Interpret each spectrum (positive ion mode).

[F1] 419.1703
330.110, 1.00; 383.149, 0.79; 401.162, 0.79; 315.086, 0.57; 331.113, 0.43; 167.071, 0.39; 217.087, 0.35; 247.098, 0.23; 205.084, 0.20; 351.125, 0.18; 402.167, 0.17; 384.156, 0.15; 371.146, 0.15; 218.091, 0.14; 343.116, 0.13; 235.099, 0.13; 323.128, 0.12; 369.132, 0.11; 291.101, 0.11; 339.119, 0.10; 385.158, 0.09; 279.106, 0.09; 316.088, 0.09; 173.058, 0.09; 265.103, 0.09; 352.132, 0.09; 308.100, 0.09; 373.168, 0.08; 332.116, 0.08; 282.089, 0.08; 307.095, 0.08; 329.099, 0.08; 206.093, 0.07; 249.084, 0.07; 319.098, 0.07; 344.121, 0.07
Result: [M+H]+ of C22H26O8; best candidate, uncertain: syringaresinol, COc1cc(C2OCC3C(c4cc(OC)c(O)c(OC)c4)OCC23)cc(OC)c1O. Elutes at 3.1 min.
Peak formulas, by exact mass: m/z 167.071 C9H11O3+; m/z 173.058 C11H9O2+; m/z 205.084 C12H13O3+; m/z 217.087 C13H13O3+; m/z 235.099 C13H15O4+; m/z 247.098 C14H15O4+; m/z 279.106 C11H19O8+; m/z 291.101 C19H15O3+; m/z 307.095 C19H15O4+; m/z 315.086 C17H15O6+; m/z 319.098 C20H15O4+; m/z 323.128 C20H19O4+ (loss of C2H8O4); m/z 329.099 C18H17O6+ (loss of C4H10O2); m/z 339.119 C20H19O5+ (loss of C2H8O3); m/z 343.116 C19H19O6+ (loss of C3H8O2); m/z 351.125 C21H19O5+ (loss of CH8O3); m/z 369.132 C21H21O6+ (loss of CH6O2); m/z 371.146 C21H23O6+ (loss of CH4O2); m/z 373.168 C21H25O6+ (loss of CH2O2); m/z 383.149 C22H23O6+ (loss of 2 H2O); m/z 401.162 C22H25O7+ (loss of H2O)
Ranked candidates for C22H26O8 [M+H]+: 64% syringaresinol, COc1cc(C2OCC3C(c4cc(OC)c(O)c(OC)c4)OCC23)cc(OC)c1O; 36% other

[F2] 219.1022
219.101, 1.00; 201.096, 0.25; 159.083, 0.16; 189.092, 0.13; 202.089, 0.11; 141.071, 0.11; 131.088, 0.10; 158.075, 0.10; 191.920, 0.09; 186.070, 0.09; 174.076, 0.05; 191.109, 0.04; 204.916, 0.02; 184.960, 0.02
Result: The ion is C13H15O3+. Elutes at 2.8 min.

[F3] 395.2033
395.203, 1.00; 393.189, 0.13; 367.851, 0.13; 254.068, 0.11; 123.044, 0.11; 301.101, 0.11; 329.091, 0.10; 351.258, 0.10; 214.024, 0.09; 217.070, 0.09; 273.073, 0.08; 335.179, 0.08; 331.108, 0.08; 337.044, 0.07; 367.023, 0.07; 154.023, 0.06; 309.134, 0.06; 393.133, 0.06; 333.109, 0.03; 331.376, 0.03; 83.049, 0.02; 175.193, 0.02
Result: Ion formula probably C19H32NaO7+. Another ion of the same compound would help confirm this. Elutes at 3.1 min.

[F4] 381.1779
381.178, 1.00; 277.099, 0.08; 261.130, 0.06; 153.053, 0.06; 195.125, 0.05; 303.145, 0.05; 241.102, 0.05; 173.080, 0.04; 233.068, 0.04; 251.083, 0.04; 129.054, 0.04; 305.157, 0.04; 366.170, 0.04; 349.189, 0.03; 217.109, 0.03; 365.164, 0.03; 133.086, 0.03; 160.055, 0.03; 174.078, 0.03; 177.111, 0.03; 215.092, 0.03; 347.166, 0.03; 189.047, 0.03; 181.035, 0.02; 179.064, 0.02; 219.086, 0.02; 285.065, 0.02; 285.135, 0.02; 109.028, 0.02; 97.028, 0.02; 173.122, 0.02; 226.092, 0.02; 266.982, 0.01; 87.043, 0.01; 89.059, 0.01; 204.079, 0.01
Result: Small ions: 89.059 C4H9O2+, 87.043 C4H7O2+. Possible markers: 89.059 (polyethylene glycol unit). Formula: undetermined. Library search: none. Elutes at 2.9 min.

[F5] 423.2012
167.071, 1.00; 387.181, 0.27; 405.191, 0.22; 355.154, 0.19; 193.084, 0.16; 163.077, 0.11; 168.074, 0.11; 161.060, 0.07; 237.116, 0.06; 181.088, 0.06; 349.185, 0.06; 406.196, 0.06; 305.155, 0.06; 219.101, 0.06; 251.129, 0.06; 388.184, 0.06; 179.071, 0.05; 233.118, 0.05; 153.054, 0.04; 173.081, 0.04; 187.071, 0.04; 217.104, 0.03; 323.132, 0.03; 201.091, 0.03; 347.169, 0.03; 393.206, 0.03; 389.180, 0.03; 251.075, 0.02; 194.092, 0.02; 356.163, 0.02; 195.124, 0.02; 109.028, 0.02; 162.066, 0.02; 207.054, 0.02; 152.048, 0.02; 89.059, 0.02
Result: [M+H]+ of C22H30O8; best candidate, uncertain: 5,5'-Dimethoxysecoisolariciresinol, COc1cc(CC(CO)C(CO)Cc2cc(OC)c(O)c(OC)c2)cc(OC)c1O. Class: Dibenzylbutane lignans. Elutes at 3.0 min.
Peak formulas, by exact mass: m/z 153.054 C8H9O3+; m/z 161.060 C10H9O2+; m/z 163.077 C10H11O2+; m/z 167.071 C9H11O3+; m/z 179.071 C10H11O3+; m/z 181.088 C10H13O3+; m/z 193.084 C11H13O3+; m/z 219.101 C13H15O3+; m/z 233.118 C14H17O3+; m/z 251.129 C14H19O4+; m/z 305.155 C21H21O2+; m/z 355.154 C21H23O5+ (loss of CH8O3); m/z 387.181 C22H27O6+ (loss of 2 H2O); m/z 405.191 C22H29O7+ (loss of H2O)
Ranked candidates for C22H30O8 [M+H]+: 56% 5,5'-Dimethoxysecoisolariciresinol, COc1cc(CC(CO)C(CO)Cc2cc(OC)c(O)c(OC)c2)cc(OC)c1O; 44% other

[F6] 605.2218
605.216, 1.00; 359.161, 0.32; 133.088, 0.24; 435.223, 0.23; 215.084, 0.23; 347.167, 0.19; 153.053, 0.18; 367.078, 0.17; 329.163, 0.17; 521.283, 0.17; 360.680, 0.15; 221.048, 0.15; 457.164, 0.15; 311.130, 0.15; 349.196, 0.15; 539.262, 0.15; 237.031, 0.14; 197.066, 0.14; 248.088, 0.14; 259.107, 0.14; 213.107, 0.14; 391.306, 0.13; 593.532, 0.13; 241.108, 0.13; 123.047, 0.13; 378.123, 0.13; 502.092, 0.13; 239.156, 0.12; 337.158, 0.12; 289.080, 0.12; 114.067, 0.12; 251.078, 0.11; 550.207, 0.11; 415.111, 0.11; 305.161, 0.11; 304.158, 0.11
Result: Ion formula probably C28H38NaO13+. A better scan would help confirm this. Elutes at 2.8 min.
Peak formulas, by exact mass: m/z 197.066 C6H13O7+; m/z 213.107 C9H18NaO4+; m/z 251.078 C9H15O8+; m/z 259.107 C17H16NaO+; m/z 289.080 C8H17O11+; m/z 305.161 C14H25O7+; m/z 329.163 C16H25O7+; m/z 337.158 C25H21O+; m/z 359.161 C22H24NaO3+; m/z 367.078 C18H16NaO7+; m/z 605.216 C28H38NaO13+ (precursor)
Ranked candidates for C28H38O13 [M+Na]+: 16% Lyoniresinol 9'-glucoside, COc1cc(C2c3c(cc(OC)c(O)c3OC)CC(CO)C2COC2OC(CO)C(O)C(O)C2O)cc(OC)c1O; 4% 5,5'-Dimethoxylariciresinol 4-O-glucoside, COc1cc(CC2COC(c3cc(OC)c(OC4OC(CO)C(O)C(O)C4O)c(OC)c3)C2CO)cc(OC)c1O; 3% Lyoniresinol 9-glucoside, COc1cc(C2c3c(cc(OC)c(O)c3OC)CC(COC3OC(CO)C(O)C(O)C3O)C2CO)cc(OC)c1O; 77% other

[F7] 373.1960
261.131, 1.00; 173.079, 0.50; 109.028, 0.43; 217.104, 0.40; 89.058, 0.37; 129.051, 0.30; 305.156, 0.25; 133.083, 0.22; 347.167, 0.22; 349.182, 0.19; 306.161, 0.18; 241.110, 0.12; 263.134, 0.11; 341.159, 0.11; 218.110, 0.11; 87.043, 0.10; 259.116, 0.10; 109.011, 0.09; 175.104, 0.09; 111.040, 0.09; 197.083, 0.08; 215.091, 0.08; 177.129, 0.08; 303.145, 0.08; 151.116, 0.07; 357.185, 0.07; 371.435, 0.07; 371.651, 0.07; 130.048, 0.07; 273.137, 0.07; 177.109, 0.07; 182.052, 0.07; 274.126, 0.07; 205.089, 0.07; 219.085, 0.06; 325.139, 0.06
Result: Small ions: 89.058 C4H9O2+, 87.043 C4H7O2+. Possible markers: 89.058 (polyethylene glycol unit). Formula: undetermined. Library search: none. Elutes at 2.9 min.

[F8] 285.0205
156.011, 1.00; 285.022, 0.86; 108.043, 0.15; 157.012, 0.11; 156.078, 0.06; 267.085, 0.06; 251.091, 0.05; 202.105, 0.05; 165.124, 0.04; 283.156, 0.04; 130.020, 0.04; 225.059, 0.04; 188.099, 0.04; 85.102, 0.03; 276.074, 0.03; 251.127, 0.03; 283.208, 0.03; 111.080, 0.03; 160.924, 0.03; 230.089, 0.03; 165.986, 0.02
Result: [M+H]+ of C10H9ClN4O2S, probably Sulfachloropyridazine, Nc1ccc(S(=O)(=O)Nc2ccc(Cl)nn2)cc1. Class: Benzene and substituted derivatives. A better scan would help confirm this. Elutes at 2.8 min.
Peak formulas, by exact mass: m/z 156.011 C6H6NO2S+ (*S(=O)(=O)c1ccc(N)cc1); m/z 285.022 C10H10ClN4O2S+ (precursor)
Ranked candidates for C10H9ClN4O2S [M+H]+: 77% Sulfachloropyridazine, Nc1ccc(S(=O)(=O)Nc2ccc(Cl)nn2)cc1; 10% Sulfaclozine, Nc1ccc(S(=O)(=O)Nc2cncc(Cl)n2)cc1; 13% other

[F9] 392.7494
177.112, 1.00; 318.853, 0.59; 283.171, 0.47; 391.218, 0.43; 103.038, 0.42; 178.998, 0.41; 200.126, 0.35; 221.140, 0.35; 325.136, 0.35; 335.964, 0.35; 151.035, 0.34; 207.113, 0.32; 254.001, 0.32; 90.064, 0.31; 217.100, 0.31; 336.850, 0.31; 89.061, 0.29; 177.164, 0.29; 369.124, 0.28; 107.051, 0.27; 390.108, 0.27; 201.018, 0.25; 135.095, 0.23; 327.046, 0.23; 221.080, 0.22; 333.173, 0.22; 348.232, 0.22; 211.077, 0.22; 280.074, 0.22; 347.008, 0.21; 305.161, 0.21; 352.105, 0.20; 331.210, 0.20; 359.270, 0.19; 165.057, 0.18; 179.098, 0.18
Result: Small ions: 103.038 C4H7O3+, 89.061 C4H9O2+. Possible markers: 89.061 (polyethylene glycol unit). Formula: undetermined. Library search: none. Elutes at 3.2 min.

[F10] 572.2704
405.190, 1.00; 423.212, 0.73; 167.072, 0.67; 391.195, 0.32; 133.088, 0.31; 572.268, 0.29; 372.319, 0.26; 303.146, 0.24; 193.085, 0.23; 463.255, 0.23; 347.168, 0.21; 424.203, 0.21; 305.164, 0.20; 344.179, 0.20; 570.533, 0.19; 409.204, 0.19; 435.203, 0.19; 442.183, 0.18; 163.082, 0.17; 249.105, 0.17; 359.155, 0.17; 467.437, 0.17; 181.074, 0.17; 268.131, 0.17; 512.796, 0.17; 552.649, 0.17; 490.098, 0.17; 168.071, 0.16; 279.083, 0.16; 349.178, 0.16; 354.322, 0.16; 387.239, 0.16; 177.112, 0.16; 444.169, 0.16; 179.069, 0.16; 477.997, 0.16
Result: Ion formula probably C27H42NO12+. Elutes at 3.0 min.
Peak formulas, by exact mass: m/z 167.072 C9H11O3+; m/z 177.112 C8H17O4+; m/z 179.069 C10H11O3+; m/z 193.085 C11H13O3+; m/z 279.083 C21H11O+; m/z 303.146 C14H23O7+; m/z 347.168 C16H27O8+; m/z 359.155 C13H27O11+; m/z 387.239 C20H35O7+; m/z 405.190 C22H29O7+; m/z 435.203 C23H31O8+; m/z 463.255 C22H39O10+; m/z 572.268 C27H42NO12+ (precursor)

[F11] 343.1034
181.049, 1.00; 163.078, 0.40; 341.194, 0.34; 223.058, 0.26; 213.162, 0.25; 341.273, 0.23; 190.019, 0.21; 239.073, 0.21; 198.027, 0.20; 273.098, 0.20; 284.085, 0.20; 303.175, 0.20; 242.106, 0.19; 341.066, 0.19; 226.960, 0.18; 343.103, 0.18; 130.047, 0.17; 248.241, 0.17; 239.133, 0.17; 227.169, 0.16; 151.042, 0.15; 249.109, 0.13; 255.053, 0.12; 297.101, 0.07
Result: The ion is C15H19O9+. A better scan would help confirm this. Much of the strong signal is not assigned to this ion. Elutes at 2.9 min.

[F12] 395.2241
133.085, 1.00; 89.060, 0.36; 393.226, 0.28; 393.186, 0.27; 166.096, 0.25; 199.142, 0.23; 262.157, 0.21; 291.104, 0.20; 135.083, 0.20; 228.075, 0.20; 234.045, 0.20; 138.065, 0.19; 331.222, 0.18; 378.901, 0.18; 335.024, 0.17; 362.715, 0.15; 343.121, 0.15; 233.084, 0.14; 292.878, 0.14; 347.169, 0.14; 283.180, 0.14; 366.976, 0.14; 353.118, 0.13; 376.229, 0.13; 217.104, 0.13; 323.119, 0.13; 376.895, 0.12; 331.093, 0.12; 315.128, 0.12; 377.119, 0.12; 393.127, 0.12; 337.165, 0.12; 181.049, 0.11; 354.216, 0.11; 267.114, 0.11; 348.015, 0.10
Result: [M+H]+ of C21H26N6O2; a weak lead is Quisinostat, Cn1cc(CNCC2CCN(c3ncc(C(=O)NO)cn3)CC2)c2ccccc21 or something close to it. A better scan would help confirm this. Elutes at 3.2 min.
Peak formulas, by exact mass: m/z 217.104 C17H13+; m/z 228.075 C12H10N3O2+; m/z 233.084 C14H9N4+; m/z 267.114 C16H15N2O2+; m/z 283.180 C18H23N2O+; m/z 337.165 C19H21N4O2+ (loss of C2H6N2)
Ranked candidates for C21H26N6O2 [M+H]+: 35% Quisinostat, Cn1cc(CNCC2CCN(c3ncc(C(=O)NO)cn3)CC2)c2ccccc21; 65% other

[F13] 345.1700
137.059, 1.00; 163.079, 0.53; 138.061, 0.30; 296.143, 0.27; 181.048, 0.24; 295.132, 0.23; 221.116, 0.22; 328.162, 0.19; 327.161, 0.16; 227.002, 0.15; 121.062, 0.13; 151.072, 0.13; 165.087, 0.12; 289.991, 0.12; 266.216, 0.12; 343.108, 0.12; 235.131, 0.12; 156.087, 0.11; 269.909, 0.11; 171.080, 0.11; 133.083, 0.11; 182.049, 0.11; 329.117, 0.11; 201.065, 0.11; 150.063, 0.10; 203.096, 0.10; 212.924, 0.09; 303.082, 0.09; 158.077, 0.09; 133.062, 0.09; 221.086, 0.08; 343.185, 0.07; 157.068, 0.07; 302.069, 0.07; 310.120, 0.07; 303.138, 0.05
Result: The ion is C20H25O5+. Much of the strong signal is not assigned to this ion. Elutes at 3.0 min.

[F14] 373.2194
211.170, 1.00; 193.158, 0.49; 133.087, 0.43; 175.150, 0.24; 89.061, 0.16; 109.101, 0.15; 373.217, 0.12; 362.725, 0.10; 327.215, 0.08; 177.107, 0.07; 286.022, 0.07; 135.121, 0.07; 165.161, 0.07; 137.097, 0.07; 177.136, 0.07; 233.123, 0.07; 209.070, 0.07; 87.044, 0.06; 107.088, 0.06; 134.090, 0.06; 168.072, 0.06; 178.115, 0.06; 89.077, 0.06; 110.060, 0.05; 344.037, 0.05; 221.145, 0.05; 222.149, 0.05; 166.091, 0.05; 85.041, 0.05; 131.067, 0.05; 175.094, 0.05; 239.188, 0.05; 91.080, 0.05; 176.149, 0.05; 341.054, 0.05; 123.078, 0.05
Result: Likely formula C19H32O7 ([M+H]+, ion C19H33O7+). Elutes at 3.1 min.
Peak formulas, by exact mass: m/z 87.044 C4H7O2+; m/z 89.061 C4H9O2+; m/z 109.101 C8H13+; m/z 133.087 C6H13O3+; m/z 137.097 C9H13O+; m/z 175.150 C13H19+; m/z 193.158 C13H21O+; m/z 211.170 C13H23O2+; m/z 327.215 C18H31O5+ (loss of CH2O2)

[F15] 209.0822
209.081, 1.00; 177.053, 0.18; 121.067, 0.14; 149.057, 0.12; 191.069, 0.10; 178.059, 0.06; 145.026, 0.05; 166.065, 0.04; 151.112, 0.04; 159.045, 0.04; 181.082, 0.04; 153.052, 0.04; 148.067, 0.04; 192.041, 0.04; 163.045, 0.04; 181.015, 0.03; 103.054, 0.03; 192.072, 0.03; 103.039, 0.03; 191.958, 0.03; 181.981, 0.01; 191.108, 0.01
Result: The ion is C11H13O4+. A better scan would help confirm this. Elutes at 3.1 min.

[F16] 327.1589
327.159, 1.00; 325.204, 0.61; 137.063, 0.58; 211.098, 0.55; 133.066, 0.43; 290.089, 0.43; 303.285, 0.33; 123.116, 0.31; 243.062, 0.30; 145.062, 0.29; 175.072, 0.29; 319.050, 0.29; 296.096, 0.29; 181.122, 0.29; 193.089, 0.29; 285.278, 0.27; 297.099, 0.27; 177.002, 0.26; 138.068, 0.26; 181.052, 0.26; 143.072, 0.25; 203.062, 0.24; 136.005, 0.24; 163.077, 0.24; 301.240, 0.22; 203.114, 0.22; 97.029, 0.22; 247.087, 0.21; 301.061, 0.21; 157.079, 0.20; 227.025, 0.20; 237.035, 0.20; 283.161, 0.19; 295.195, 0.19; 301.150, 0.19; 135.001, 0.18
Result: Ion formula probably C20H23O4+. Another ion of the same compound would help confirm this. Much of the strong signal is not assigned to this ion. Elutes at 3.0 min.

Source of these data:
Sample origin: Homo sapiens
Mass spectrometer: maXis
Preparation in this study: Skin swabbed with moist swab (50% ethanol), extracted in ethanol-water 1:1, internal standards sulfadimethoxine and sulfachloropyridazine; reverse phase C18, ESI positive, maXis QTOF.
Clinical group: healthy
Material: facial skin swab
Extract: ethanol-water 1:1
Method: C18 reverse phase, ESI positive, maXis
Data set: Shiseido skin samples
